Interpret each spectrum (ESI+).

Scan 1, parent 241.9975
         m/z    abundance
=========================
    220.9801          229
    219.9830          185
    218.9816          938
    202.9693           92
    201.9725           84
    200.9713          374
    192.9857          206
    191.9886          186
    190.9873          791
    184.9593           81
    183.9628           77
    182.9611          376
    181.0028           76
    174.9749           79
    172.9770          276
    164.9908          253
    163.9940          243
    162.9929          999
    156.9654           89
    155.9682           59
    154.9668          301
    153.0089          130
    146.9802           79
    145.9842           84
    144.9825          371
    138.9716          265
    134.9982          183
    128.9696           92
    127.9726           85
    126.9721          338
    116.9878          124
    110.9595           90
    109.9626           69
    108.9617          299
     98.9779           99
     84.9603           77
Likely inorganic or metal-containing ion. Eluted at 12 s.

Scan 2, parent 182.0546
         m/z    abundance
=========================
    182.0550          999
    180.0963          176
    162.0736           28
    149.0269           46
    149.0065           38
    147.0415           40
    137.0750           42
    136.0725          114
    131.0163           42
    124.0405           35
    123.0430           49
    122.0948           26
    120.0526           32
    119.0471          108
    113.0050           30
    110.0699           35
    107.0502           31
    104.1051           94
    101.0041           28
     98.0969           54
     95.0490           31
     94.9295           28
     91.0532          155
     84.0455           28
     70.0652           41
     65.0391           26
Small ions: 84.0455 C4H6NO+. Often a marker: 84.0455 (glutamate or glutamine fragment); isomers are possible. Eluted at 16 s.

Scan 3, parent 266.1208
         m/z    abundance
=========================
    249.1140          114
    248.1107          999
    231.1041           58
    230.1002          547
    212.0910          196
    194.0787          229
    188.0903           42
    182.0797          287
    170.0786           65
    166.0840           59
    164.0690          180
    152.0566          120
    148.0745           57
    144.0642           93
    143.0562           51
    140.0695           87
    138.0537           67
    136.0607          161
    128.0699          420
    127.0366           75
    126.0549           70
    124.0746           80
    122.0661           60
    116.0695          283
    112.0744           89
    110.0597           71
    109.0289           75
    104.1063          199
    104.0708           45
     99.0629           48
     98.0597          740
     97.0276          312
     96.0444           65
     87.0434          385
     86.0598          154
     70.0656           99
Tentative composition C14H20NO2S+. This spectrum alone may not be enough to confirm it. Eluted at 17 s.
Ranked candidates for C14H20NO2S [M]+: 13% C[S+](C)CCCNC(=O)C=Cc1ccc(O)cc1 (in silico) | 87% something else

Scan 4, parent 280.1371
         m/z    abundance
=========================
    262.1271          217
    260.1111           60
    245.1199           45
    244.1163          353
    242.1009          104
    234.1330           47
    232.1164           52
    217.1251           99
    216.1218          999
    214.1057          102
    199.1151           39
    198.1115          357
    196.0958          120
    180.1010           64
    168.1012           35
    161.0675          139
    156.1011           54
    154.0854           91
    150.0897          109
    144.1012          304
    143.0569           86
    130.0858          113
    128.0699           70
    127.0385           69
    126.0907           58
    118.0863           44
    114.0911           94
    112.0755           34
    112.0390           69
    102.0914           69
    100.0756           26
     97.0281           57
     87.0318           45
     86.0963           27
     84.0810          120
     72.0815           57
Losses from the precursor: H2O to 262.1271, 2 H2O to 244.1163, CH2O2 + H2O to 216.1218. Small ions: 84.0810 C5H10N+, 72.0815 C4H10N+. Eluted at 19 s.

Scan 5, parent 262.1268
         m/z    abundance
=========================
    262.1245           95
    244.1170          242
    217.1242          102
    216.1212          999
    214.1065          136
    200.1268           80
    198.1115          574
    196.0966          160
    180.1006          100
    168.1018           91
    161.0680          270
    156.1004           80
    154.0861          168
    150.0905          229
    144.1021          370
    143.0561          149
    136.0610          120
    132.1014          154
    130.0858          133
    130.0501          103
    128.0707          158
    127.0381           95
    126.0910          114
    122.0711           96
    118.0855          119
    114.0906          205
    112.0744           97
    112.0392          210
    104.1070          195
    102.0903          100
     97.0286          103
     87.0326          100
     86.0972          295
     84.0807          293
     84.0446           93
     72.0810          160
The ion is C11H20NO6+. Class: Carboxylic acids and derivatives. Eluted at 19 s.
Ranked candidates for C11H21NO7 [M+H-H2O]+: 14% CC(C)C(NCC(=O)C(O)C(O)C(O)CO)C(=O)O | 8% N-(1-deoxy-fructopyranos-1-yl)-valine betaine, CC(C)C(NCC1(O)OCC(O)C(O)C1O)C(=O)O | 7% N-(1-Deoxy-1-fructosyl)valine, CC(C)C(NCC1(O)OC(CO)C(O)C1O)C(=O)O | 71% something else

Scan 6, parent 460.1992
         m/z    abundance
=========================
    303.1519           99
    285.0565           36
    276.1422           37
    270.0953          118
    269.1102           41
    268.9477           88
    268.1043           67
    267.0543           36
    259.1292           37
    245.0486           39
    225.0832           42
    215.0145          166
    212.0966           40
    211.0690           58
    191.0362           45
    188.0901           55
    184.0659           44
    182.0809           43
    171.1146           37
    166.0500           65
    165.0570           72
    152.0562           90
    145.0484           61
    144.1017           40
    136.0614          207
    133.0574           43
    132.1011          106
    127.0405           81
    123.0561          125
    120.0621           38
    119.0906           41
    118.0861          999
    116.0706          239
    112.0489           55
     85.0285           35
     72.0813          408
Small ions: 127.0405 C6H7O3+, 118.0861 C5H12NO2+, 116.0706 C5H10NO2+, 72.0813 C4H10N+. Eluted at 19 s.

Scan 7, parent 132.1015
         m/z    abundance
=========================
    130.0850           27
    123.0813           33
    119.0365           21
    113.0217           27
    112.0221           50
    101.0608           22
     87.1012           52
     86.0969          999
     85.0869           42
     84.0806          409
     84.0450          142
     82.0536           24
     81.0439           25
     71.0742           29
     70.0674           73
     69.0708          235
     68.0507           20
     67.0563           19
Ion C6H14NO2+, likely [M+H]+ of C6H13NO2; structure open. Class: Carboxylic acids and derivatives. Eluted at 20 s.
Ranked candidates for C6H13NO2 [M+H]+: 18% Isoleucine, CCC(C)C(N)C(=O)O | 8% Leucine, CC(C)CC(N)C(=O)O | 5% Norleucine, CCCCC(N)C(=O)O | 69% something else

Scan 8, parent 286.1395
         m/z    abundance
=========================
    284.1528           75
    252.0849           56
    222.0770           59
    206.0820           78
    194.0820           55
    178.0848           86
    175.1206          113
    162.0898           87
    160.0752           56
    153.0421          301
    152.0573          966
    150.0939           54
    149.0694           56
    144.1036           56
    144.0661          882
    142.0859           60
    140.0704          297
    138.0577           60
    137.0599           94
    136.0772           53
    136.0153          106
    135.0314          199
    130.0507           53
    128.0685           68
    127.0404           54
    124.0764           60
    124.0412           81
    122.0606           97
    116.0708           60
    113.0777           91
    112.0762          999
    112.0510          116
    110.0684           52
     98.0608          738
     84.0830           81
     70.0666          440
Small ions: 144.1036 C7H14NO2+, 144.0661 C6H10NO3+, 136.0772 C8H10NO+, 130.0507 C5H8NO3+, 127.0404 C6H7O3+, 116.0708 C5H10NO2+. Eluted at 29 s.

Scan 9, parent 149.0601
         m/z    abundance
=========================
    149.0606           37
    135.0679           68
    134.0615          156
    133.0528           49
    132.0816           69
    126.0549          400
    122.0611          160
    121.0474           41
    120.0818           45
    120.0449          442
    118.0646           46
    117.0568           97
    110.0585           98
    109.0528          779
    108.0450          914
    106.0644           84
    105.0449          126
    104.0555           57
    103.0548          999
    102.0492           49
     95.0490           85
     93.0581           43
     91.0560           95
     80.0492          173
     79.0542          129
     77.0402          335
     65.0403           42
The ion is C9H9O2+. Some main peaks are unassigned, so the spectrum may be mixed. Eluted at 33 s.

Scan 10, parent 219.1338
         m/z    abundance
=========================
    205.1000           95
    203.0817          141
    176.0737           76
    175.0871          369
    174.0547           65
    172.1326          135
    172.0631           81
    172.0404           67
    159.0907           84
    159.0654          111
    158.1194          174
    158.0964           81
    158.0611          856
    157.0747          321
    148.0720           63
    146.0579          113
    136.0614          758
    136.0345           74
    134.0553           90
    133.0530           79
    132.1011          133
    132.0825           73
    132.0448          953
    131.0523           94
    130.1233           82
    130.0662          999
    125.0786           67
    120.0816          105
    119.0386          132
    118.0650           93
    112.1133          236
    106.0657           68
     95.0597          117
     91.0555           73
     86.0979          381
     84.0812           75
Tentative composition C9H19N2O4+. This spectrum alone may not be enough to confirm it. Eluted at 37 s.

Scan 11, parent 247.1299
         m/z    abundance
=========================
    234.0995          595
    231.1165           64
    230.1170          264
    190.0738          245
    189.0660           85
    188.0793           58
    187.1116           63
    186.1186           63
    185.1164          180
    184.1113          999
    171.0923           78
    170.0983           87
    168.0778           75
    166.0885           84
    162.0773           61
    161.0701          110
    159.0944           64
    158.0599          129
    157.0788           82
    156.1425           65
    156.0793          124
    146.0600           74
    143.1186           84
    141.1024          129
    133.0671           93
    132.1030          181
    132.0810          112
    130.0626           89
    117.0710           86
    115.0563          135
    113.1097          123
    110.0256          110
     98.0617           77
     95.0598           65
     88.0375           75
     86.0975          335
Small ions: 170.0983 C12H12N+, 132.1030 C6H14NO2+, 86.0975 C5H12N+. Often a marker: 86.0975 (leucine or isoleucine immonium); isomers are possible. Eluted at 48 s.

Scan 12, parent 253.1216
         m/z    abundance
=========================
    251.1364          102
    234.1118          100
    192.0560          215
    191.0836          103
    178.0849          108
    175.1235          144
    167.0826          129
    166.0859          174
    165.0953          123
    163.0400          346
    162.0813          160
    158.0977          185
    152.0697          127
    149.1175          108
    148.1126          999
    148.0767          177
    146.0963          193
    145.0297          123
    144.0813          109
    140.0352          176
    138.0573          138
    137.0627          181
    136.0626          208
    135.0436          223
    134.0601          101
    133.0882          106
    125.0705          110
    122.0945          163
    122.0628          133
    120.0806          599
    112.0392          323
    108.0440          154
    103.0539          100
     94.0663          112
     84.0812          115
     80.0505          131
Small ions: 158.0977 C11H12N+, 148.1126 C10H14N+, 144.0813 C10H10N+, 120.0806 C8H10N+, 94.0663 C6H8N+, 84.0812 C5H10N+, 80.0505 C5H6N+. Often a marker: 120.0806 (phenylalanine immonium); isomers are possible. Eluted at 55 s.

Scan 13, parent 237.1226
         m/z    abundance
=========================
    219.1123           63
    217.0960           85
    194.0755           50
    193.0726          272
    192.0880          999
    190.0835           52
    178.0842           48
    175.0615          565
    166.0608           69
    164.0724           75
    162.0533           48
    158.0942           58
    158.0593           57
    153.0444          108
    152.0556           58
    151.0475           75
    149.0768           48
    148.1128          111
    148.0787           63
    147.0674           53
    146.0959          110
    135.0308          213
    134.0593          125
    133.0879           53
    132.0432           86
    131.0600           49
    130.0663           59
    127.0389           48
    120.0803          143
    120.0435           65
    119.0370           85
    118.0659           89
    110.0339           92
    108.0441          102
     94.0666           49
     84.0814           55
Tentative composition C12H17N2O3+. This spectrum alone may not be enough to confirm it. Eluted at 57 s.

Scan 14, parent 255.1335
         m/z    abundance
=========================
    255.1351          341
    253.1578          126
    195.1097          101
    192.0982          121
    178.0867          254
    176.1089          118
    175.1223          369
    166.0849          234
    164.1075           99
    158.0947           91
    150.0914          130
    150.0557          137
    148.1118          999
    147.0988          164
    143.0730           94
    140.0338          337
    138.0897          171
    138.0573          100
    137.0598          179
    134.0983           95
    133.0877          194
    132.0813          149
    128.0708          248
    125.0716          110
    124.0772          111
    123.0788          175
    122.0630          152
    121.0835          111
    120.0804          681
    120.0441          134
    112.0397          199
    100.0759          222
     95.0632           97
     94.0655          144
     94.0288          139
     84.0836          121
Tentative composition C12H19N2O4+. This spectrum alone may not be enough to confirm it. Eluted at 58 s.

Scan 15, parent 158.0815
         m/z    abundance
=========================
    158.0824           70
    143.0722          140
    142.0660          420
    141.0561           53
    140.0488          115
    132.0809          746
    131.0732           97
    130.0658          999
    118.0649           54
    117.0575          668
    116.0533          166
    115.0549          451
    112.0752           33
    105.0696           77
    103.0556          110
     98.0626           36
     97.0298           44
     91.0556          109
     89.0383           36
Tentative composition C7H12NO3+. This spectrum alone may not be enough to confirm it. Some main peaks are unassigned, so the spectrum may be mixed. Eluted at 60 s.

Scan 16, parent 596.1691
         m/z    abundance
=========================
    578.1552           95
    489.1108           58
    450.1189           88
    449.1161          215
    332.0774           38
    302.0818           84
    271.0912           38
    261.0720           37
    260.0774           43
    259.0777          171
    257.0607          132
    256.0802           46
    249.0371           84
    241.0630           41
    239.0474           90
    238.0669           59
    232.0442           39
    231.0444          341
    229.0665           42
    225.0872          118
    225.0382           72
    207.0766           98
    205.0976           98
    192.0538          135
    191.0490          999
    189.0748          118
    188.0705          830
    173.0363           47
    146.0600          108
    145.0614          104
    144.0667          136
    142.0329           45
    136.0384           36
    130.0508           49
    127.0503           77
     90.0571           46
Small ions: 145.0614 C5H9N2O3+, 144.0667 C6H10NO3+, 127.0503 C5H7N2O2+. Eluted at 66 s.

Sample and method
Organism listed for the study: Rhinoceros
Mass spectrometer: maXis
Study design: Serum metabolomes of three rhinoceros species (black, greater one-horned, southern white) were profiled by untargeted LC-MS/MS. Serum was analysed undigested and after in vitro digestion, with blanks, pools and standards as controls.
Preparation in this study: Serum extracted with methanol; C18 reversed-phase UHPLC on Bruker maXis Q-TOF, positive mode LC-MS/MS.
Project: SD Zoo - Rhino serum - 2020
MassIVE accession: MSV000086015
